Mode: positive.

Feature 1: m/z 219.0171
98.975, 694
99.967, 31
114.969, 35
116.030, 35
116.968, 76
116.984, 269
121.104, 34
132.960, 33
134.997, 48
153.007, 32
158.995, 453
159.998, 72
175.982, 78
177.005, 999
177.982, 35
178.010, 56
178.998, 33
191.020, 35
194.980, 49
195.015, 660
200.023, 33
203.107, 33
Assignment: Reads as metal adduct ion. Estimated probability 0.79. Retention 2.5 min.

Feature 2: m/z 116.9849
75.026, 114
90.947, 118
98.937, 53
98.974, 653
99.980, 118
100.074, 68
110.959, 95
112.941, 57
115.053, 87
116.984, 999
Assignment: Reads as inorganic or metal-containing ion. Estimated probability 0.65. Retention 2.6 min.

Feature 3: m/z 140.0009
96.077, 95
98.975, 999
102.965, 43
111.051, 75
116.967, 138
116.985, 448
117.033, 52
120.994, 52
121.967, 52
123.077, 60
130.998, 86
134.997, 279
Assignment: Reads as inorganic or metal-containing ion. Estimated probability 0.80. Retention 2.6 min.

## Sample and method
Species: Mus musculus
Acquired on: maXis
Project: CalTech murine model autism study
